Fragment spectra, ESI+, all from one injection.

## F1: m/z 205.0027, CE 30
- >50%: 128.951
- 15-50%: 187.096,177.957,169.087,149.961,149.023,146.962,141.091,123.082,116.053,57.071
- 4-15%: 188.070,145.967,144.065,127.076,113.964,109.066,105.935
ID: Reads as inorganic or metal-containing ion. (p = 0.80). Elutes at 7.2 min.

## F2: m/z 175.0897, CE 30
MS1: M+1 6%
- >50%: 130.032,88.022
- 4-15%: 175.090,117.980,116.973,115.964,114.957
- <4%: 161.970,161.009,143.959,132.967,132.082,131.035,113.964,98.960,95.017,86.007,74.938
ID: Likely formula C7H14N2OS ([M+H]+, ion C7H15N2OS+). (p = 0.89). Elutes at 7.2 min.
Candidates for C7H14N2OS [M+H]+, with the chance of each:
N,N-dimethylmorpholine-4-carbothioamide, CN(C)C(=S)N1CCOCC1 0.37
something else 0.63
Annotated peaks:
m/z 175.090 precursor
m/z 130.032 C5H8NOS+ (loss of C2H7N)
m/z 88.022 C3H6NS+ (loss of C4H9NO)

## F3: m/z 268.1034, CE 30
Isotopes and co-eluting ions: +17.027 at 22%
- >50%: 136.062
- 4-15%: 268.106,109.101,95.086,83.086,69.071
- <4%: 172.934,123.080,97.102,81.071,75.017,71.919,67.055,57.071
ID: [M+H]+ of C10H13N5O4; probably Adenosine, Nc1ncnc2c1ncn2C1OC(CO)C(O)C1O or a near isomer. (p = 0.79). Elutes at 7.2 min.
Candidates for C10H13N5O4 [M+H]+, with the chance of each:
Adenosine, Nc1ncnc2c1ncn2C1OC(CO)C(O)C1O 0.40
something else 0.60
Annotated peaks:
m/z 268.106 precursor
m/z 136.062 C5H6N5+
m/z 95.086 C7H11+
m/z 83.086 C6H11+
m/z 69.071 C5H9+

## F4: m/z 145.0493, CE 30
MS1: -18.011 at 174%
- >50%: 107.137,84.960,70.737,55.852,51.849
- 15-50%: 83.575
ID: The ion is C6H9O4+. A better scan would help confirm this. Some main peaks are unassigned, so the spectrum may be mixed. Elutes at 7.2 min.

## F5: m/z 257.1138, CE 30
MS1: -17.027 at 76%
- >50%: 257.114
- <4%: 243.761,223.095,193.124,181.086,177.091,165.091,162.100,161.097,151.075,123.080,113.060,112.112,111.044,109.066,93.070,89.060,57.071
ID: Small ions: 113.060 C6H9O2+, 111.044 C6H7O2+, 109.066 C7H9O+, 93.070 C7H9+, 89.060 C4H9O2+. Commonly read as 89.060 (polyethylene glycol unit), though other structures fit. No confident formula. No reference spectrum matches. Elutes at 7.2 min.

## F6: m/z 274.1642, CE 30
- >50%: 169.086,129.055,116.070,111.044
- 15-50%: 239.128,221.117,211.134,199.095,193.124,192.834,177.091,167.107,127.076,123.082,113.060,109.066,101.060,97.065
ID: Best ion formula, uncertain: C13H24NO5+. (p = 0.87). Elutes at 7.2 min.
Annotated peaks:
m/z 239.128 C13H19O4+ (loss of H2O + NH3)
m/z 221.117 C13H17O3+ (loss of 2 H2O + NH3)
m/z 211.134 C12H19O3+ (loss of CH5NO2)
m/z 193.124 C12H17O2+ (loss of CH7NO3)
m/z 177.091 C11H13O2+ (loss of C2H11NO3)
m/z 169.086 C9H13O3+
m/z 167.107 C10H15O2+
m/z 129.055 C6H9O3+
m/z 127.076 C7H11O2+
m/z 123.082 C8H11O+
m/z 116.070 C5H10NO2+
m/z 113.060 C6H9O2+
m/z 111.044 C6H7O2+
m/z 109.066 C7H9O+
m/z 101.060 C5H9O2+
m/z 97.065 C6H9O+

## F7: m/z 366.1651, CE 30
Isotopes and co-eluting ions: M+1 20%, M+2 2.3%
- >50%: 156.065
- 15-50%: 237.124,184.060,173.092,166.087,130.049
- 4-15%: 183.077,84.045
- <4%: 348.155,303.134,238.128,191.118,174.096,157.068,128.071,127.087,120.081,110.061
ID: Likely formula C17H23N3O6 ([M+H]+, ion C17H24N3O6+). Class: Carboxylic acids and derivatives. (p = 1.00). Elutes at 7.2 min.
Candidates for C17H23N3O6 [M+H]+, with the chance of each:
CC(NC(CCC(N)=O)C(=O)O)C(=O)NC(Cc1ccccc1)C(=O)O (in silico) 0.13
something else 0.87
Annotated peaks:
m/z 237.124 C12H17N2O3+
m/z 184.060 C8H10NO4+
m/z 183.077 C8H11N2O3+
m/z 173.092 C7H13N2O3+
m/z 166.087 C9H12NO2+
m/z 130.049 C5H8NO3+
m/z 84.045 C4H6NO+

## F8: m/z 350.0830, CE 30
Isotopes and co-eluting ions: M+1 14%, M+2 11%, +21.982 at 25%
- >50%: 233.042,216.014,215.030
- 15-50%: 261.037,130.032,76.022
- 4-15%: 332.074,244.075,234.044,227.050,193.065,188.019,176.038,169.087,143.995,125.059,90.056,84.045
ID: Small ions: 169.087 C9H13O3+, 90.056 C3H8NO2+. No confident formula. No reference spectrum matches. Elutes at 7.2 min.

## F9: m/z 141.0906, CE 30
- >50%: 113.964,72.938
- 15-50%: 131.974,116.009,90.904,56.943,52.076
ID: Best ion formula, uncertain: C8H13O2+. Some main peaks are unassigned, so the spectrum may be mixed. Elutes at 7.2 min.

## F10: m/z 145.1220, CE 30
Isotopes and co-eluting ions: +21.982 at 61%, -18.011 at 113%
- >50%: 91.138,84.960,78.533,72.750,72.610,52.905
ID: The ion is C8H17O2+. A better scan would help confirm this. Some main peaks are unassigned, so the spectrum may be mixed. Elutes at 7.2 min.

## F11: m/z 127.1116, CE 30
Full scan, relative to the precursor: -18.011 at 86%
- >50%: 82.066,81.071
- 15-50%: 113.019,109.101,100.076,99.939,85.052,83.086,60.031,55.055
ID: Likely formula C8H14O ([M+H]+, ion C8H15O+). Elutes at 7.2 min.

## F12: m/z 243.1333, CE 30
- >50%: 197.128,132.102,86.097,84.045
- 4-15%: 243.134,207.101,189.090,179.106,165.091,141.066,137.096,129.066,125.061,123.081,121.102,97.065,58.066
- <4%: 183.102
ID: Likely formula C11H18N2O4 ([M+H]+, ion C11H19N2O4+). Class: Carboxylic acids and derivatives. (p = 0.89). Elutes at 7.3 min.
Candidates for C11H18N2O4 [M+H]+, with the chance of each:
Pyroglutamylleucine, CC(C)CC(NC(=O)C1CCC(=O)N1)C(=O)O 0.13
CC(C)CC1NC(=O)C(CCC(=O)O)NC1=O 0.03
something else 0.84
Annotated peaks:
m/z 243.134 precursor
m/z 165.091 C10H13O2+ (loss of CH6N2O2)
m/z 141.066 C6H9N2O2+
m/z 137.096 C9H13O+
m/z 132.102 C6H14NO2+
m/z 129.066 C5H9N2O2+
m/z 125.061 C7H9O2+
m/z 123.081 C8H11O+
m/z 121.102 C9H13+
m/z 97.065 C6H9O+
m/z 86.097 C5H12N+
m/z 84.045 C4H6NO+
m/z 58.066 C3H8N+

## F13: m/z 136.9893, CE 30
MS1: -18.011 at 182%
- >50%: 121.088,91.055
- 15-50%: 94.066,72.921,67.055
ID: Reads as iron adduct ion (FeC2H9O3+). A better scan would help confirm this. (p = 0.95). Elutes at 7.3 min.

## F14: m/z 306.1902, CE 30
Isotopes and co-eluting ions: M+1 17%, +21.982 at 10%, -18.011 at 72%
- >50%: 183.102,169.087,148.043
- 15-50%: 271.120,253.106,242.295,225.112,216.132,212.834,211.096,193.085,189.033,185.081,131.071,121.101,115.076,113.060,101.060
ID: Best ion formula, uncertain: C14H28NO6+. This ion alone may not settle the call. Some main peaks are unassigned, so the spectrum may be mixed. Elutes at 7.3 min.

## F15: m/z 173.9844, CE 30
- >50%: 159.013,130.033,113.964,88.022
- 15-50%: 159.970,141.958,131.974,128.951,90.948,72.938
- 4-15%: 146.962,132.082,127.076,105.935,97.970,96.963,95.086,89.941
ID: Reads as inorganic or metal-containing ion. (p = 0.80). Elutes at 7.3 min.

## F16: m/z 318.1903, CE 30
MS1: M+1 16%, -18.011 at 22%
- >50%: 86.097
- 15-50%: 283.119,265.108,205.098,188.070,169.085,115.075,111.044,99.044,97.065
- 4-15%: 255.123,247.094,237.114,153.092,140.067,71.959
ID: Best ion formula, uncertain: C15H28NO6+. A better scan would help confirm this. (p = 0.69). Elutes at 7.3 min.
Annotated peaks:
m/z 255.123 C13H19O5+ (loss of C2H9NO)
m/z 237.114 C13H17O4+ (loss of C2H11NO2)
m/z 153.092 C9H13O2+
m/z 115.075 C6H11O2+
m/z 111.044 C6H7O2+
m/z 99.044 C5H7O2+
m/z 97.065 C6H9O+
m/z 86.097 C5H12N+

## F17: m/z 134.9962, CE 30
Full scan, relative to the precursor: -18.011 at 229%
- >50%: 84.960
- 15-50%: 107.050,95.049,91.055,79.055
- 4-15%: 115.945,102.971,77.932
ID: Precursor loses CH4O to 102.971. No confident formula. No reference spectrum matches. Elutes at 7.3 min.

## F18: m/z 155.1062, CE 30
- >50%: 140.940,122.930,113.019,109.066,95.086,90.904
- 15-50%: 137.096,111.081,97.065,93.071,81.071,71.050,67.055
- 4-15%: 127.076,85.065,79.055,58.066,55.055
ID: Likely formula C9H14O2 ([M+H]+, ion C9H15O2+). (p = 0.75). Elutes at 7.4 min.
Annotated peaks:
m/z 137.096 C9H13O+ (loss of H2O)
m/z 127.076 C7H11O2+ (loss of C2H4)
m/z 111.081 C7H11O+ (loss of C2H4O)
m/z 109.066 C7H9O+ (loss of C2H6O)
m/z 97.065 C6H9O+ (loss of C3H6O)
m/z 95.086 C7H11+ (loss of C2H4O2)
m/z 93.071 C7H9+ (loss of C2H6O2)
m/z 85.065 C5H9O+ (loss of C4H6O)
m/z 81.071 C6H9+ (loss of C3H6O2)
m/z 79.055 C6H7+ (loss of C3H8O2)
m/z 71.050 C4H7O+ (loss of C5H8O)
m/z 67.055 C5H7+ (loss of C4H8O2)
m/z 55.055 C4H7+

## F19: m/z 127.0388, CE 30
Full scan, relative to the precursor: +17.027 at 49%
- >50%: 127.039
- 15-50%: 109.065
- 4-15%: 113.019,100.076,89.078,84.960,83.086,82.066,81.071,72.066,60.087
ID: Best ion formula, uncertain: C6H7O3+. A better scan would help confirm this. Elutes at 7.4 min.

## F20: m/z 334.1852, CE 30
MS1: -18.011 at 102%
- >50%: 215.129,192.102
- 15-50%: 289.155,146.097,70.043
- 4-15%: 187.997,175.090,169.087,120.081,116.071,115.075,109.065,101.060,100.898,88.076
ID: Best ion formula, uncertain: C15H28NO7+. A better scan would help confirm this. Elutes at 7.4 min.

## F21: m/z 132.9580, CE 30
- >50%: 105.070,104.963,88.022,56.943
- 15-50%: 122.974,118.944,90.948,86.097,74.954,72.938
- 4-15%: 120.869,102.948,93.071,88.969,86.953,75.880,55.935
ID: Reads as inorganic or metal-containing ion. (p = 0.80) The spectrum may be mixed. Elutes at 7.4 min.

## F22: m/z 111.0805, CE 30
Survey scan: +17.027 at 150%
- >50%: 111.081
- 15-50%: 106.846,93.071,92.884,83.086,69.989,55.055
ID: Best ion formula, uncertain: C7H11O+. (p = 0.51). Elutes at 7.4 min.
Annotated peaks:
m/z 111.081 precursor
m/z 93.071 C7H9+ (loss of H2O)
m/z 83.086 C6H11+ (loss of CO)
m/z 55.055 C4H7+ (loss of C3H4O)

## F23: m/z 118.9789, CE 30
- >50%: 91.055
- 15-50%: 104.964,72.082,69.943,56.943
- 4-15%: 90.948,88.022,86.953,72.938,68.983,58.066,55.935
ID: Reads as inorganic or metal-containing ion. A better scan would help confirm this. (p = 0.78). Elutes at 7.4 min.

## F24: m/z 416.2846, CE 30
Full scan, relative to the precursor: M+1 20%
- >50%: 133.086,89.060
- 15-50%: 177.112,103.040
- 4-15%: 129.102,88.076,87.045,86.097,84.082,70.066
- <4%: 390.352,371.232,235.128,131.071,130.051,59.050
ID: Likely formula C18H38O9 ([M+NH4]+, ion C18H42NO9+). (p = 0.73). Elutes at 7.4 min.
Annotated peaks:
m/z 177.112 C8H17O4+
m/z 133.086 C6H13O3+
m/z 103.040 C4H7O3+
m/z 89.060 C4H9O2+
m/z 87.045 C4H7O2+

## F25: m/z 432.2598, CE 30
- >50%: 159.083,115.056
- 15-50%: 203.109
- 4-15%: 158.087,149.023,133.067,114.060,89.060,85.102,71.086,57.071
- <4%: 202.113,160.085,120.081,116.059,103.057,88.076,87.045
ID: Small ions: 89.060 C4H9O2+, 85.102 C6H13+, 71.086 C5H11+. No confident formula. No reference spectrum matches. Elutes at 7.4 min.

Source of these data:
Sample origin: Homo sapiens
Acquired on: Agilent 6545 QTOF
Strain: MDA-MB-231
Material: breast cancer cells
Genotype: control (empty vector)
Extract: 80% methanol
Sample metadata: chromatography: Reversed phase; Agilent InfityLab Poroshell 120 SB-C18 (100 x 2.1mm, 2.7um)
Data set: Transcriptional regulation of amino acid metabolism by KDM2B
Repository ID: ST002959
